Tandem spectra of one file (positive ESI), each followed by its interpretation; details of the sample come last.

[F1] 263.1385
strong (>30%): 70.066 [C4H8N+ loss of C10H11NO3]
medium (5-30%): 80.948 120.081 [C8H10N+ loss of C6H9NO3] 128.953 169.086 [C9H13O3+ loss of C5H6N2] 263.139 [precursor]
weak (<5%): 82.945 109.065 116.071 [C5H10NO2+ loss of C9H9NO] 224.096
Annotation: [M+H]+ of C14H18N2O3; probably Prolylyphenylalanine, O=C(O)C(Cc1ccccc1)NC(=O)C1CCCN1 or a near isomer. Class: Carboxylic acids and derivatives. It comes off at 2.3 min.
Structure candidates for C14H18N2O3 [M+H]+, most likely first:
  Prolylyphenylalanine, O=C(O)C(Cc1ccccc1)NC(=O)C1CCCN1: 0.75
  something else: 0.25

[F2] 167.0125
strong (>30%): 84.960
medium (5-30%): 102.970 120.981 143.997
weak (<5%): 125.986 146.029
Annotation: Likely inorganic or metal-containing ion. It comes off at 2.8 min.

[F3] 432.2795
strong (>30%): 89.060 [C4H9O2+ (*CCOCCO)] 133.086 [C6H13O3+ (*CCOCCOCCO)]
medium (5-30%): 90.977 177.112 [C8H17O4+ (*CCOCCOCCOCCO)] 415.253 [C18H39O10+ loss of NH3]
weak (<5%): 80.948 87.044 90.063 131.070 134.089
Annotation: Likely Nonaethylene glycol, OCCOCCOCCOCCOCCOCCOCCOCCOCCO (C18H38O10, [M+NH4]+). Class: Organooxygen compounds. It comes off at 2.5 min.
Structure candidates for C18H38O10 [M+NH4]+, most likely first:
  Nonaethylene glycol, OCCOCCOCCOCCOCCOCCOCCOCCOCCO: 0.87
  something else: 0.13

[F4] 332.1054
strong (>30%): 136.075 [C8H10NO+ (*c1ncc(C)c(OC)c1C)] 151.099 [C9H13NO+•] 198.058 [C9H12NO2S+ (*S(=O)Cc1ncc(C)c(OC)c1C)]
medium (5-30%): 128.953 135.055 [C7H7N2O+ (*c1nc2ccc(O)cc2[nH]1)] 149.059 [C9H9O2+ loss of C7H9N3OS] 168.102 [C9H14NO2+ loss of C7H4N2OS] 180.047 [C9H10NOS+ loss of C7H8N2O2] 199.061 314.095 [C16H16N3O2S+ loss of H2O]
Annotation: Likely COc1c(C)cnc(CS(=O)c2nc3ccc(O)cc3[nH]2)c1C (C16H17N3O3S, [M+H]+). Class: Benzimidazoles. It comes off at 2.4 min.
Structure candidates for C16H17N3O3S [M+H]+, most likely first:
  COc1c(C)cnc(CS(=O)c2nc3ccc(O)cc3[nH]2)c1C: 0.73
  COc1c(C)cnc(CS(=O)c2nc3c([nH]2)C=CCC3=O)c1C: 0.03
  something else: 0.24

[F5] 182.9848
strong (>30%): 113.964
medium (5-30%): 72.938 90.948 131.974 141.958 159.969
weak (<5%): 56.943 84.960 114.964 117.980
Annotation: Likely inorganic or metal-containing ion. It comes off at 2.9 min.

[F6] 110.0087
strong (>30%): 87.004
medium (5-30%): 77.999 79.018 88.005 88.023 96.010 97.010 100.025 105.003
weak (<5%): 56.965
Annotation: Reads as magnesium adduct ion (MgC3H4NO2+). It comes off at 2.7 min.

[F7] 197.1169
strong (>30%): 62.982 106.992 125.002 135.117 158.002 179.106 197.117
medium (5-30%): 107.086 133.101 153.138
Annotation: Ion formula C11H17O3+; adduct and structure open. Much of the strong signal is not assigned to this ion. It comes off at 2.8 min.

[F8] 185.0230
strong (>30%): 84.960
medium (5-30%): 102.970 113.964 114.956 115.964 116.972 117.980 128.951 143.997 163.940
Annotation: Likely inorganic or metal-containing ion. It comes off at 2.3 min.

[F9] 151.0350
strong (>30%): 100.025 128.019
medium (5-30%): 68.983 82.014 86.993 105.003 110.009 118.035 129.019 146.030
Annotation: Reads as magnesium adduct ion (MgC5H7N2O2+). It comes off at 2.6 min.

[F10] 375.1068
strong (>30%): 171.080 [C12H11O+]
medium (5-30%): 80.948 83.050 [C5H7O+] 90.977 107.100 172.083 193.862 221.166
weak (<5%): 57.006 181.208
Annotation: Ion formula probably C19H19O8+. It comes off at 3.0 min.

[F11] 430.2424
strong (>30%): 216.122 [C10H18NO4+]
medium (5-30%): 81.070 [C6H9+] 89.060 [C4H9O2+ (*CCC(=O)OC)] 90.977 102.092 [C5H12NO+] 115.039 [C5H7O3+ (*C(=O)CCC(=O)OC)] 123.117 [C9H15+] 159.065 [C7H11O4+ (*CCOC(=O)CCC(=O)OC)] 217.126 430.242 [precursor]
Annotation: Likely COC(=O)CCC(=O)OCCN1C(C)(C)CC(OC(=O)CCC(=O)OC)CC1(C)C (C21H35NO8, [M+H]+). Class: Carboxylic acids and derivatives. It comes off at 2.9 min.
Structure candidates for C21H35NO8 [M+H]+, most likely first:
  COC(=O)CCC(=O)OCCN1C(C)(C)CC(OC(=O)CCC(=O)OC)CC1(C)C: 0.77
  something else: 0.23

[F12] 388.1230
strong (>30%): 149.023 [C8H5O3+]
medium (5-30%): 90.977 150.026 177.054 [C10H9O3+] 195.065 [C10H11O4+ loss of C6H11NO6]
weak (<5%): 80.948 89.060 133.086 178.912 196.068
Annotation: Tentatively CCOC(=O)c1ccccc1C(=O)OC1OC(C(=O)O)C(O)C(O)C1O or a related isomer (C16H18O10, [M+NH4]+). It comes off at 2.8 min.
Structure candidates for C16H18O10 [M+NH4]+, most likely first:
  CCOC(=O)c1ccccc1C(=O)OC1OC(C(=O)O)C(O)C(O)C1O: 0.68
  something else: 0.32

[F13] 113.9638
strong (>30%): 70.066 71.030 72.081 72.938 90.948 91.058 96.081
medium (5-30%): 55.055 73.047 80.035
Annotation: Reads as iron adduct ion (FeC2H4NO+). This scan alone may not settle the call. It comes off at 2.5 min.

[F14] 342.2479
strong (>30%): 59.050 [C3H7O+] 89.060 [C4H9O2+] 166.086 [C9H12NO2+ loss of C6H24O5]
medium (5-30%): 103.076 [C5H11O2+] 105.034 [C7H5O+] 133.086 [C6H13O3+] 147.101 [C7H15O3+ loss of C8H21NO4] 148.075 163.075 [C10H11O2+ loss of C5H25NO5] 325.221 [C15H33O7+ loss of NH3]
Annotation: Ion formula C15H36NO7+; adduct and structure open. Class: Organooxygen compounds. This scan alone may not settle the call. It comes off at 2.7 min.

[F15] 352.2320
strong (>30%): 120.081 188.070
medium (5-30%): 80.948 90.977 121.084 146.060 189.074 205.097
weak (<5%): 97.065 [C6H9O+] 206.100
Annotation: Ion formula probably C16H34NO7+. It comes off at 2.8 min.

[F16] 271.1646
strong (>30%): 84.045 [C4H6NO+ loss of C9H17NO3] 90.977 130.050 [C5H8NO3+ loss of C8H15NO] 147.076 [C5H11N2O3+ loss of C8H12O]
medium (5-30%): 83.061 [C4H7N2+ loss of C9H16O4] 125.096 [C8H13O+ loss of C5H10N2O3] 129.066 [C5H9N2O2+ loss of C8H14O2] 135.003 142.122 [C8H16NO+ loss of C5H7NO3] 271.165 [precursor]
Annotation: Probably FA 8:1 amide of glutamine, C13H22N2O4, as [M+H]+. It comes off at 3.0 min.

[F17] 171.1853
strong (>30%): 100.112 [C6H14N+ loss of C4H9N] 109.101
medium (5-30%): 67.055 [C5H7+ loss of C5H16N2] 72.045 89.071 128.143 [C8H18N+ loss of C2H5N] 130.966 142.146 148.977 171.185 [precursor]
Annotation: Ion C10H23N2+, likely [M+H]+ of C10H22N2; structure open. It comes off at 2.5 min.
Structure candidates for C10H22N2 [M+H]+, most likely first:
  N,N,N',N'-tetraethylethene-1,2-diamine, CCN(C=CN(CC)CC)CC: 0.17
  something else: 0.83

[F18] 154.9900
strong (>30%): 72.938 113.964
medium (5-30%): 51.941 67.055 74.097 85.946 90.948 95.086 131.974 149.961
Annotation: Likely inorganic or metal-containing ion. It comes off at 2.6 min.

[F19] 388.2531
strong (>30%): 89.060 [C4H9O2+ (*CCOCCO)] 133.086 [C6H13O3+ (*CCOCCOCCO)]
medium (5-30%): 177.054 [C10H9O3+] 177.112 [C8H17O4+ (*CCOCCOCCOCCO)] 371.227 [C16H35O9+ loss of NH3]
weak (<5%): 87.044 90.063 134.089 327.201 372.231
Annotation: Likely Octaethylene glycol, OCCOCCOCCOCCOCCOCCOCCOCCO (C16H34O9, [M+NH4]+). Class: Organooxygen compounds. It comes off at 2.4 min.
Structure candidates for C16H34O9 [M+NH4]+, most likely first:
  Octaethylene glycol, OCCOCCOCCOCCOCCOCCOCCOCCO: 0.89
  something else: 0.11

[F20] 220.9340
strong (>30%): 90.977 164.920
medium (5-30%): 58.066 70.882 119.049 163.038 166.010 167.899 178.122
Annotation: Likely inorganic or metal-containing ion. This scan alone may not settle the call. It comes off at 2.3 min.

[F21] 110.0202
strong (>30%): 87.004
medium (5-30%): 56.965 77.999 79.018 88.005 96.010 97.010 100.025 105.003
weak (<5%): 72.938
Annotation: Reads as magnesium adduct ion (MgC2H4N3O+). It comes off at 2.6 min.

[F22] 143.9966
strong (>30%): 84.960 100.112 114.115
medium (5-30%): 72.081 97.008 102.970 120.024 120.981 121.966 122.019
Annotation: Likely inorganic or metal-containing ion. This scan alone may not settle the call. It comes off at 2.5 min.

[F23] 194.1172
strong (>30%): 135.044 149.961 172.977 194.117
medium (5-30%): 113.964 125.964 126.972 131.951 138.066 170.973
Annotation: Ion formula C11H16NO2+; adduct and structure open. This scan alone may not settle the call. Much of the strong signal is not assigned to this ion. It comes off at 2.3 min.

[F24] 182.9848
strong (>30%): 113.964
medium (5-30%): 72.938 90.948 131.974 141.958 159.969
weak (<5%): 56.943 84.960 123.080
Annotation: Likely inorganic or metal-containing ion. It comes off at 2.5 min.

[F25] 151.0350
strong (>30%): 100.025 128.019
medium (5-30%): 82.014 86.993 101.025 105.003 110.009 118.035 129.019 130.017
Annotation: Reads as magnesium adduct ion (MgC5H7N2O2+). It comes off at 3.0 min.

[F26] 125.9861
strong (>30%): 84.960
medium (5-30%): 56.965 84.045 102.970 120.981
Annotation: Reads as calcium adduct ion (CaC3H4NO2+). It comes off at 2.8 min.

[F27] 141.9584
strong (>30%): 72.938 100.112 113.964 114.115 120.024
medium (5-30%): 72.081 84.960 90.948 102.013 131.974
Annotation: Likely inorganic or metal-containing ion. It comes off at 2.6 min.

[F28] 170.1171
strong (>30%): 100.112 [C6H14N+ loss of C3H2O2]
medium (5-30%): 67.055 [C5H7+ loss of C4H9NO2] 83.086 [C6H11+ loss of C3H5NO2] 89.071 107.086 [C8H11+ loss of CH5NO2] 109.101 [C8H13+ loss of CH3NO2] 125.096 [C8H13O+ loss of CH3NO] 130.966 142.146 148.977
Annotation: Ion C9H16NO2+, likely [M+H]+ of C9H15NO2; structure open. It comes off at 2.5 min.

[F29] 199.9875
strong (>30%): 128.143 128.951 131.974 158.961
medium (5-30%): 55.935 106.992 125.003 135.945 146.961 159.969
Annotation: Likely inorganic or metal-containing ion. It comes off at 2.6 min.

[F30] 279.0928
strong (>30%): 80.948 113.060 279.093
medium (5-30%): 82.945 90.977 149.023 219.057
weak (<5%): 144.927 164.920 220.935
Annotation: Ion formula probably C18H16OP+. Much of the strong signal is not assigned to this ion. It comes off at 2.9 min.

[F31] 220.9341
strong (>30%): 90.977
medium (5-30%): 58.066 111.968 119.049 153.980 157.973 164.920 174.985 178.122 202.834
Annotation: Likely inorganic or metal-containing ion. This scan alone may not settle the call. It comes off at 2.9 min.

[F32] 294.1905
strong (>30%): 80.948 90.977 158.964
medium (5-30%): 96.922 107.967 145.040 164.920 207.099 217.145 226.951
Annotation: Likely inorganic or metal-containing ion. It comes off at 2.4 min.

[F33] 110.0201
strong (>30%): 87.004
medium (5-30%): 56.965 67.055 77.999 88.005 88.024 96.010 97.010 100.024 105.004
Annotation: Reads as magnesium adduct ion (MgC2H4N3O+). It comes off at 3.0 min.

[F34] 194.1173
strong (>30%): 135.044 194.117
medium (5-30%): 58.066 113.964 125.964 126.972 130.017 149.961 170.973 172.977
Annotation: Ion formula C11H16NO2+; adduct and structure open. This scan alone may not settle the call. It comes off at 2.7 min.

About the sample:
Sample origin: Homo sapiens
Mass spectrometer: Q Exactive
Run details: material: blood plasma
Dataset: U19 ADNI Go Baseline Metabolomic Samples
